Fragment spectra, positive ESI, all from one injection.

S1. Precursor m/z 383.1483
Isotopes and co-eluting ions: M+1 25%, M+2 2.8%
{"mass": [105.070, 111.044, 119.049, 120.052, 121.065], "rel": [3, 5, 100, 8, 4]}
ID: C22H23O6+; most likely C22H22O6 as [M+H]+. No structure assigned. (p = 0.88). Retention time: 9.2 min. CE 30.
Chance of each structure: Cc1ccc(C(=O)OC2COC3C(OC(=O)c4ccc(C)cc4)COC23)cc1 as [M+H]+, p=0.24 | Cc1ccc(C(=O)OC2OC3COC(c4ccc(C)cc4)OC3C(O)C2O)cc1 as [M+H-H2O]+, p=0.04 | Cc1ccccc1C(=O)OC1COC2C(OC(=O)c3ccccc3C)COC12 as [M+H]+, p=0.04 | Cc1ccc(C(=O)OC2COC3C2OC2OC(c4ccc(C)cc4)OC23)cc1 as [M+H]+ (in silico), p=0.03 | something else, p=0.65

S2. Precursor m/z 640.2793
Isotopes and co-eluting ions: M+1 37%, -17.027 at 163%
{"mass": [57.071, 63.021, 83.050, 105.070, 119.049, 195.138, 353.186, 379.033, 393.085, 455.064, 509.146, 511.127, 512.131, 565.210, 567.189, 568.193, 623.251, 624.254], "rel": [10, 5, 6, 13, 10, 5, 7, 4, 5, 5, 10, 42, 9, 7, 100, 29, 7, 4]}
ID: Fragments with one fitting formula: 105.070 C8H9+, 83.050 C5H7O+. No formula scored well. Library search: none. Retention time: 9.2 min. CE 30.

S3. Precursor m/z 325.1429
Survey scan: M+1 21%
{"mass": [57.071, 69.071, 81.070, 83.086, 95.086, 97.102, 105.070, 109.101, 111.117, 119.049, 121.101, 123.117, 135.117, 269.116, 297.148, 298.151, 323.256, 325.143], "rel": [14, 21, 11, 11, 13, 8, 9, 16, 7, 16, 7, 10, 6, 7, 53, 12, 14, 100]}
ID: Losses from the precursor: CO to 297.148. Tentative composition C20H21O4+. (p = 0.67). Retention time: 9.2 min. CE 30.

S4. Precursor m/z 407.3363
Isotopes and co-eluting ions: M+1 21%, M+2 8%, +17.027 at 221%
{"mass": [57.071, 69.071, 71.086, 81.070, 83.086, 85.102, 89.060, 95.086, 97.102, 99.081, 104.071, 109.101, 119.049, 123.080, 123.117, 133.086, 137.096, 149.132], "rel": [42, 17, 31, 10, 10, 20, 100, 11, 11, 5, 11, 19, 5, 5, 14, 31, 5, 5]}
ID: [M+H]+ of C22H46O6; probably Laureth-5, CCCCCCCCCCCCOCCOCCOCCOCCOCCO or a near isomer. (p = 0.78). Retention time: 9.3 min. CE 30.
Chance of each structure for C22H46O6 [M+H]+: Laureth-5, CCCCCCCCCCCCOCCOCCOCCOCCOCCO, p=0.78 | something else, p=0.22

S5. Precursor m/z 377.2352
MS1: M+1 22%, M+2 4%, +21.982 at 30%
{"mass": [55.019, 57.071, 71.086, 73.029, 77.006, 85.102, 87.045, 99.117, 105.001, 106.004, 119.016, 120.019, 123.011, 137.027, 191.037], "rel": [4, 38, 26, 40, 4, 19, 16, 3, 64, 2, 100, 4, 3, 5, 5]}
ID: C19H37O5S+; most likely C19H36O5S as [M+H]+. No structure assigned. (p = 0.87). Retention time: 9.3 min. CE 30.

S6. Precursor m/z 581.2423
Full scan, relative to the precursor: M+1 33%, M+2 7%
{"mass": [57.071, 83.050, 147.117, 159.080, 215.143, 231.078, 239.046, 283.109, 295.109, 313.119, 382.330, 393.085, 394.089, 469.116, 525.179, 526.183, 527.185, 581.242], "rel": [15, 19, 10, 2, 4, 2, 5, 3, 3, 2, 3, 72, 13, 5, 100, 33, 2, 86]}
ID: Losses from the precursor: C4H8 to 525.179. Fragments with one fitting formula: 147.117 C11H15+, 83.050 C5H7O+. No formula scored well. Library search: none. Retention time: 9.3 min. CE 30.

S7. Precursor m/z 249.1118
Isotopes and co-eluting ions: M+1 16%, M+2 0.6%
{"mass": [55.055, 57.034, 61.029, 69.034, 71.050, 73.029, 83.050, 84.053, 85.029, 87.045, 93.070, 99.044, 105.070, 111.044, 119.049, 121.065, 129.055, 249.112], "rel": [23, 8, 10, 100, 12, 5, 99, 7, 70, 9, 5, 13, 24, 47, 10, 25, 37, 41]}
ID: Tentative composition C14H17O4+. The call may need more than this one scan. (p = 0.74). Retention time: 9.3 min. CE 30.

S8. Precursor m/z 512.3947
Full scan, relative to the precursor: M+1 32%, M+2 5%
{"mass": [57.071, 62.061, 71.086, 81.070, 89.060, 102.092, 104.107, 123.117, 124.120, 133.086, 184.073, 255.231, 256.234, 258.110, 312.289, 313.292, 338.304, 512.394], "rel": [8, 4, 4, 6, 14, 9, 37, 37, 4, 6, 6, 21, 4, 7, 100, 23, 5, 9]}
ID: C29H54NO6+; most likely C29H53NO6 as [M+H]+. No structure assigned. Retention time: 9.3 min. CE 30.

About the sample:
Species: Cricetulus griseus
MS platform: Thermo Q Exactive Orbitrap
Material: Golgi membrane from CHO cells
Extract: acidified chloroform/methanol (1:2)
Sample: chromatography: Reversed phase; ACQUITY BEH C8 column (2.1 × 100 mm, 1.7 µm); Golgi membrane sample
Study: Analysis of short chain phosphatidylcholine (PC) on the Golgi membrane
Repository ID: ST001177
